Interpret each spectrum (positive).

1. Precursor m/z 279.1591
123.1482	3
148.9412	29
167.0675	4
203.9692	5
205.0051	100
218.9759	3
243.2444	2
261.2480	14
Composition C16H23O4+; not identified further. This scan alone may not settle the call. Much of the strong signal is not assigned to this ion. RT 1777 s.

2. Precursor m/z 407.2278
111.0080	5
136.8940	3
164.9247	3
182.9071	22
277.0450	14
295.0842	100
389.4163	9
Composition C20H39O4S2+; not identified further. This scan alone may not settle the call. Much of the strong signal is not assigned to this ion. RT 1771 s.

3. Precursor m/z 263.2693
104.9920	4
132.1384	100	C7H18NO+
222.9756	2
245.2269	2
263.2656	4
Tentative composition C14H35N2O2+. This scan alone may not settle the call. RT 1755 s.

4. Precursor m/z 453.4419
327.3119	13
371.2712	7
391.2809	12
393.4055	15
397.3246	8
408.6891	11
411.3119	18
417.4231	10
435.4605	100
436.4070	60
Composition C28H57N2O2+; not identified further. This scan alone may not settle the call. Much of the strong signal is not assigned to this ion. RT 1761 s.

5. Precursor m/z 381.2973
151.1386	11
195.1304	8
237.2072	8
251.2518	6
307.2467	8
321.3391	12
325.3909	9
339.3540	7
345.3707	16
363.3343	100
Tentative composition C21H42NaO4+. This scan alone may not settle the call. Much of the strong signal is not assigned to this ion. RT 1760 s.

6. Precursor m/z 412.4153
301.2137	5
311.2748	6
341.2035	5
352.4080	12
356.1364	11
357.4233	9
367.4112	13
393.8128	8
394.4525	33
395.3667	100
Tentative composition C26H54NO2+. Much of the strong signal is not assigned to this ion. RT 1762 s.

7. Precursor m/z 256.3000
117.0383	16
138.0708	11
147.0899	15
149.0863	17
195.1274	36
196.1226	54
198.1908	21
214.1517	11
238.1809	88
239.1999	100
Tentative composition C17H38N+. Much of the strong signal is not assigned to this ion. RT 1774 s.

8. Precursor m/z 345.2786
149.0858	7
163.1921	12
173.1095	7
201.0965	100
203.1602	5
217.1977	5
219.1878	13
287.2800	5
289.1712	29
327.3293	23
Composition C23H37O2+; not identified further. This scan alone may not settle the call. Much of the strong signal is not assigned to this ion. RT 1767 s.

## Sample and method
Sample origin: Homo sapiens
Acquired on: LTQ Orbitrap Velos
Method: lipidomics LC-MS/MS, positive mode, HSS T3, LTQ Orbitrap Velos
Material: primary lung fibroblasts
Time: 24 h
Treatment: icMERS-CoV infection
Project: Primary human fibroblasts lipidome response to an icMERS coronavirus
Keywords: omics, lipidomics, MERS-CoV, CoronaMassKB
